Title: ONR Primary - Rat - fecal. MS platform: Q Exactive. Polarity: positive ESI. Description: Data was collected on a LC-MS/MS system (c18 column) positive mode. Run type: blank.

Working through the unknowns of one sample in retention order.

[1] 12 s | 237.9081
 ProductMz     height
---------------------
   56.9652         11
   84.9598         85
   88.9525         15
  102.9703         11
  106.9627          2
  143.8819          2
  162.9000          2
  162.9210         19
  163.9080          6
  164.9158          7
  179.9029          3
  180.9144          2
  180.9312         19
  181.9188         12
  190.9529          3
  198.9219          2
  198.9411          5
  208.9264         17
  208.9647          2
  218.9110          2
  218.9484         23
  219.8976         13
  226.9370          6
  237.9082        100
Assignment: Likely inorganic or metal-containing ion.

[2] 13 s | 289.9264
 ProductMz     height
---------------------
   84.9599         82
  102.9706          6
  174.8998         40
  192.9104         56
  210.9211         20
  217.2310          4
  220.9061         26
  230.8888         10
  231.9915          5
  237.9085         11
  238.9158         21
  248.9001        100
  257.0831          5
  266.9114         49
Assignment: Likely inorganic or metal-containing ion.

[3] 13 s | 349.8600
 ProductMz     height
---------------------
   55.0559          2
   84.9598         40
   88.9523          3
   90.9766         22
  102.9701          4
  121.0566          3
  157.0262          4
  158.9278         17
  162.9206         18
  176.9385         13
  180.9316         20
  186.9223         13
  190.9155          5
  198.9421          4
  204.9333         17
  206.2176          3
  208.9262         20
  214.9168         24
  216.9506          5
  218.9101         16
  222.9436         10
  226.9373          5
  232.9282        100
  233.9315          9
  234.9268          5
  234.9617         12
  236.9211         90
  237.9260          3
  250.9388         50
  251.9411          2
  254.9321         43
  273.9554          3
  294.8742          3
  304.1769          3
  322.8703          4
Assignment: Likely inorganic or metal-containing ion.

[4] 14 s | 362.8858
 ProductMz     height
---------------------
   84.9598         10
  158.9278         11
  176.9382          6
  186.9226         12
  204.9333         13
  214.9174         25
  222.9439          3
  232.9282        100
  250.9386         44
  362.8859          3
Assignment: Likely inorganic or metal-containing ion.

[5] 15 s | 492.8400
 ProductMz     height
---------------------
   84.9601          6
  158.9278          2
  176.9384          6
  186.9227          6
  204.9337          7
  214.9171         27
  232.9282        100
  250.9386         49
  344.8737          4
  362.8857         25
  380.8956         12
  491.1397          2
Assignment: Likely inorganic or metal-containing ion.

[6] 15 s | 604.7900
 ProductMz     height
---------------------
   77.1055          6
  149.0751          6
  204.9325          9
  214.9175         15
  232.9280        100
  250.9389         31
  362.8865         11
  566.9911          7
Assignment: Likely inorganic or metal-containing ion.

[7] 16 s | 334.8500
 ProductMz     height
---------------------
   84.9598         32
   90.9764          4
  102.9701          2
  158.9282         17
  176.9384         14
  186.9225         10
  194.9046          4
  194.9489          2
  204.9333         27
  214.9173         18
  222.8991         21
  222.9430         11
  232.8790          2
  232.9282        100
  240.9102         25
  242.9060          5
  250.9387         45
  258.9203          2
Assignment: Likely inorganic or metal-containing ion.

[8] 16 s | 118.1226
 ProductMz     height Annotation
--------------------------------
   72.0810         17 C4H10N+ loss of C2H6O
   74.0967          6 C4H12N+ loss of C2H4O
   76.9281          2
  100.0243          2
  100.1120         45 C6H14N+ loss of H2O
  101.1153          1
  118.1226        100 C6H16NO+ (precursor)
Assignment: Likely N,N-Diethylethanolamine, CCN(CC)CCO (C6H15NO, [M+H]+).
Possible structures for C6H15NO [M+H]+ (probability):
  N,N-Diethylethanolamine, CCN(CC)CCO: 0.88
  something else: 0.12
